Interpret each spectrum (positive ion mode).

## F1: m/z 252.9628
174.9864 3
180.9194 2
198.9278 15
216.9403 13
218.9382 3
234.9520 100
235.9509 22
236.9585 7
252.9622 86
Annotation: Likely inorganic or metal-containing ion. Observed at 2.0 min.

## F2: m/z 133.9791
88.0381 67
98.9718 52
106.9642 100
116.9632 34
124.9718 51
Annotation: Likely inorganic or metal-containing ion. This scan alone may not settle the call. Observed at 2.2 min.

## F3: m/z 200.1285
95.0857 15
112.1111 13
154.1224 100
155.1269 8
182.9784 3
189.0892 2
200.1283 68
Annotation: Ion C10H18NO3+, likely [M+H]+ of C10H17NO3; structure open. This scan alone may not settle the call. Observed at 2.0 min.
Possible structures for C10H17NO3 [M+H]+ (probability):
- 1-acetamido-4-methylcyclohexane-1-carboxylic acid, CC(=O)NC1(C(=O)O)CCC(C)CC1: 0.13
- other: 0.87
Annotated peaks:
- 95.0857 C7H11+ loss of C3H7NO3
- 112.1111 C7H14N+ loss of C3H4O3
- 154.1224 C9H16NO+ loss of CH2O2
- 200.1283 C10H18NO3+ precursor

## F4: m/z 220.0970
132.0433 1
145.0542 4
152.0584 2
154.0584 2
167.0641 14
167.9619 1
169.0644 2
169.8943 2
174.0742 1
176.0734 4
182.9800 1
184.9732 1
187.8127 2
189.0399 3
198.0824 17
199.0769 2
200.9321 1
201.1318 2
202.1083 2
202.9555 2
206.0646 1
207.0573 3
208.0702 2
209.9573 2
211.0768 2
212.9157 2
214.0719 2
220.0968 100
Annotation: Ion formula probably C12H14NO3+. This scan alone may not settle the call. Observed at 2.4 min.

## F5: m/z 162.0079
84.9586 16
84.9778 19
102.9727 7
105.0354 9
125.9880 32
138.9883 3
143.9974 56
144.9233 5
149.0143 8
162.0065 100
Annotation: Likely inorganic or metal-containing ion. Observed at 2.3 min.

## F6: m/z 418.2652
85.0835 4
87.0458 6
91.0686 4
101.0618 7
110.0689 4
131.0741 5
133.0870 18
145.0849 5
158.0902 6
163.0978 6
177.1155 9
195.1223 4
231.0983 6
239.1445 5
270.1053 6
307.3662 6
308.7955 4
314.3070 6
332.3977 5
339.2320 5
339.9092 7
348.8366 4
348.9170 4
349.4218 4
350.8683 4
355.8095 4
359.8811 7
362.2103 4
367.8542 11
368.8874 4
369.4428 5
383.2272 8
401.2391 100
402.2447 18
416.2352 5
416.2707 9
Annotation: Ion formula probably C17H40NO10+. This ion alone may not settle the call. Observed at 2.4 min.
Annotated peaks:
- 87.0458 C4H7O2+
- 133.0870 C6H13O3+
- 145.0849 C7H13O3+
- 163.0978 C7H15O4+
- 195.1223 C8H19O5+
- 383.2272 C17H35O9+ loss of H2O + NH3
- 401.2391 C17H37O10+ loss of NH3

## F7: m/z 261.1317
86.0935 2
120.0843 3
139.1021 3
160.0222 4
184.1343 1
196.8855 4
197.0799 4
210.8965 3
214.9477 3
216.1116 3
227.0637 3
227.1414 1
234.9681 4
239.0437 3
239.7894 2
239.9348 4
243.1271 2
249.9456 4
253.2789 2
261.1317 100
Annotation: Ion formula probably C10H22NaO6+. This ion alone may not settle the call. Observed at 2.2 min.

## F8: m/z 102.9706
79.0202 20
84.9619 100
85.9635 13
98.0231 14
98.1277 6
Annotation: Likely inorganic or metal-containing ion. This scan alone may not settle the call. Observed at 2.4 min.

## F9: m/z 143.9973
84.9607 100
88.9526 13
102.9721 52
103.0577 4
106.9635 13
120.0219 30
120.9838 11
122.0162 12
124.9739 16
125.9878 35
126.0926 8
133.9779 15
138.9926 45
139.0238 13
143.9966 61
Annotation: Likely inorganic or metal-containing ion. Observed at 2.3 min.

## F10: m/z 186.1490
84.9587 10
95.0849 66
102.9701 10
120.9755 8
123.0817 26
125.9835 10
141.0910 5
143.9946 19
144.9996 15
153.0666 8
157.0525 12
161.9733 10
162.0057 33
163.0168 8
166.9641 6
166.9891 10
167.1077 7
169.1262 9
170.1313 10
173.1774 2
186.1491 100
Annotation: Ion formula probably C10H20NO2+. Observed at 2.2 min.

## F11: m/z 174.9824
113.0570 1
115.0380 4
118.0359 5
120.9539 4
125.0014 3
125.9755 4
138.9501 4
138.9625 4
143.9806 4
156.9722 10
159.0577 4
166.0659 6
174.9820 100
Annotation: Likely inorganic or metal-containing ion. This scan alone may not settle the call. Observed at 2.4 min.

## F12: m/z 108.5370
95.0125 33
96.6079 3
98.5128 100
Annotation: Likely inorganic or metal-containing ion. This scan alone may not settle the call. Observed at 1.9 min.

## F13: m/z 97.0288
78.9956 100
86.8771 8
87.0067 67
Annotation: Ion formula probably C5H5O2+. Observed at 2.2 min.

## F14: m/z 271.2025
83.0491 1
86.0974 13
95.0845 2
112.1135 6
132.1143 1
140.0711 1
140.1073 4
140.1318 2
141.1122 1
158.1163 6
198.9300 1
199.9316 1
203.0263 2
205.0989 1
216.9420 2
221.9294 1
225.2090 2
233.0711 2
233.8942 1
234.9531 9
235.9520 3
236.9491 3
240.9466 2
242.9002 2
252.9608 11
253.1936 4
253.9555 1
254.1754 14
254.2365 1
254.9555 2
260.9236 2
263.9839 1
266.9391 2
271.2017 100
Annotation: Ion formula probably C14H27N2O3+. Observed at 2.4 min.
Annotated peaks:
- 83.0491 C5H7O+ loss of C9H20N2O2
- 86.0974 C5H12N+ loss of C9H15NO3
- 95.0845 C7H11+ loss of C7H16N2O3
- 112.1135 C7H14N+ loss of C7H13NO3
- 140.0711 C7H10NO2+ loss of C7H17NO
- 140.1073 C8H14NO+ loss of C6H13NO2
- 158.1163 C8H16NO2+ loss of C6H11NO
- 253.1936 C14H25N2O2+ loss of H2O
- 254.1754 C14H24NO3+ loss of NH3
- 271.2017 C14H27N2O3+ precursor

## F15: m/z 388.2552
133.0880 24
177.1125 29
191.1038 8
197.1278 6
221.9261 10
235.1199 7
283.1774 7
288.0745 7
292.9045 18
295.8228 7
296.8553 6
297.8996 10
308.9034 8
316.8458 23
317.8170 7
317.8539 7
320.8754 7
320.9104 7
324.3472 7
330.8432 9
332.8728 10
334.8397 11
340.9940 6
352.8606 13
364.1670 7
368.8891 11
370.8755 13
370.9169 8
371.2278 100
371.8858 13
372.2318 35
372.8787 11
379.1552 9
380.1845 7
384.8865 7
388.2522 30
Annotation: Ion formula C16H38NO9+; adduct and structure open. This scan alone may not settle the call. Observed at 2.5 min.

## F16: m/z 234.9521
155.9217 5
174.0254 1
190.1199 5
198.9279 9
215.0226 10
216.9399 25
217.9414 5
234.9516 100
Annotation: Likely inorganic or metal-containing ion. This scan alone may not settle the call. Observed at 1.9 min.

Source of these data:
Species: Homo sapiens
Mass spectrometer: maXis
Extract: ethanol-water 1:1
Clinical group: healthy
Material: facial skin swab
Method: C18 reverse phase, ESI positive, maXis
Data set: Shiseido skin samples
MassIVE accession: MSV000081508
